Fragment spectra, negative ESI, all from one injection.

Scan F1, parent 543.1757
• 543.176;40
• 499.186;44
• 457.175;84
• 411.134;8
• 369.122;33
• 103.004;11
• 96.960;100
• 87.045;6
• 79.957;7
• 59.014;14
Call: Tentative formulas, best first: C21H35O14S- (87% of fragment height). Precursor loses CO2 to 499.186. Fragments with one fitting formula: 103.004 C3H3O4-, 87.045 C4H7O2-, 59.014 C2H3O2-. Collision energy 27.5.

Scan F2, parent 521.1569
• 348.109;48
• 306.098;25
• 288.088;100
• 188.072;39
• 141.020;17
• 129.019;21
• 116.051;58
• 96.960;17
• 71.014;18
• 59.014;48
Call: Fragments with one fitting formula: 141.020 C6H5O4-, 129.019 C5H5O4-, 116.051 C8H6N-, 71.014 C3H3O2-, 59.014 C2H3O2-. Collision energy 27.5.

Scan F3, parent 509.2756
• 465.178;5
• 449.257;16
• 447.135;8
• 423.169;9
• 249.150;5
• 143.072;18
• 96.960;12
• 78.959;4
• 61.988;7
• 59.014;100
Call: Tentative composition C27H41O9-. Collision energy 27.5.
Peaks:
  449.257 C25H37O7- (C2H4O2 lost)
  249.150 C15H21O3-
  143.072 C7H11O3-
  59.014 C2H3O2-

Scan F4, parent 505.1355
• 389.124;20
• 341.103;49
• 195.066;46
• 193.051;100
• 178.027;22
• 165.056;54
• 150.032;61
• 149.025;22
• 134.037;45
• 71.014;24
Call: [M-H]- of C24H26O12; best candidate, uncertain: Feruloylmalate(4-O-8)Coniferyl alcohol-2, COc1cc(C(O)C(CO)Oc2ccc(C=CC(=O)OC(CC(=O)O)C(=O)O)cc2OC)ccc1O. Collision energy 27.5.
Possible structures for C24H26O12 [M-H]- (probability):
  Feruloylmalate(4-O-8)Coniferyl alcohol-2, COc1cc(C(O)C(CO)Oc2ccc(C=CC(=O)OC(CC(=O)O)C(=O)O)cc2OC)ccc1O: 0.62
  something else: 0.38
Peaks:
  341.103 C19H17O6-
  195.066 C10H11O4-
  193.051 C10H9O4-
  178.027 C9H6O4-•
  165.056 C9H9O3-
  150.032 C8H6O3-•
  149.025 C8H5O3-
  134.037 C8H6O2-•
  71.014 C3H3O2-

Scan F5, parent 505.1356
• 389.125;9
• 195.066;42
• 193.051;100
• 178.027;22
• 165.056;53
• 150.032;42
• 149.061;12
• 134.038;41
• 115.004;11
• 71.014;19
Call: [M-H]- of C24H26O12; best candidate, uncertain: Feruloylmalate(4-O-8)Coniferyl alcohol-2, COc1cc(C(O)C(CO)Oc2ccc(C=CC(=O)OC(CC(=O)O)C(=O)O)cc2OC)ccc1O. Collision energy 27.5.
Possible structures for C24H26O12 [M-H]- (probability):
  Feruloylmalate(4-O-8)Coniferyl alcohol-2, COc1cc(C(O)C(CO)Oc2ccc(C=CC(=O)OC(CC(=O)O)C(=O)O)cc2OC)ccc1O: 0.63
  something else: 0.37
Peaks:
  389.125 C20H21O8-
  195.066 C10H11O4-
  193.051 C10H9O4-
  178.027 C9H6O4-•
  165.056 C9H9O3-
  150.032 C8H6O3-•
  149.061 C9H9O2-
  134.038 C8H6O2-•
  115.004 C4H3O4-
  71.014 C3H3O2-

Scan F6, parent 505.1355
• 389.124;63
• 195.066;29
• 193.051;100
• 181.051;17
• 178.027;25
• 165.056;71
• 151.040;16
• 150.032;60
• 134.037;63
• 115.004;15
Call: [M-H]- of C24H26O12; best candidate, uncertain: Feruloylmalate(4-O-8)Coniferyl alcohol-2, COc1cc(C(O)C(CO)Oc2ccc(C=CC(=O)OC(CC(=O)O)C(=O)O)cc2OC)ccc1O. Collision energy 27.5.
Possible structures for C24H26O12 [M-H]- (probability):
  Feruloylmalate(4-O-8)Coniferyl alcohol-2, COc1cc(C(O)C(CO)Oc2ccc(C=CC(=O)OC(CC(=O)O)C(=O)O)cc2OC)ccc1O: 0.64
  something else: 0.36
Peaks:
  389.124 C20H21O8-
  195.066 C10H11O4-
  193.051 C10H9O4-
  181.051 C9H9O4-
  178.027 C9H6O4-•
  165.056 C9H9O3-
  151.040 C8H7O3-
  150.032 C8H6O3-•
  134.037 C8H6O2-•
  115.004 C4H3O4-

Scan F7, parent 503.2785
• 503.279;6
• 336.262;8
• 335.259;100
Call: Tentative formulas, best first: C25H44O8P- (72% of fragment height). If right, neutral C25H45O8P, [M-H]-. Collision energy 27.5.

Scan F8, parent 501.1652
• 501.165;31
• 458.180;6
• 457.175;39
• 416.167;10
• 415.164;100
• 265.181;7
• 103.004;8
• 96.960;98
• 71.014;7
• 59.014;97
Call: Tentative formulas, best first: C19H33O13S- (84% of fragment height). Fragments with one fitting formula: 103.004 C3H3O4-, 71.014 C3H3O2-, 59.014 C2H3O2-. Collision energy 27.5.

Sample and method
Source given for the study: Raphanus sativus
Mass spectrometer: Q Exactive
Title: Reference metabolome of Raphanus sativus, several tissues, redundant spectra removed
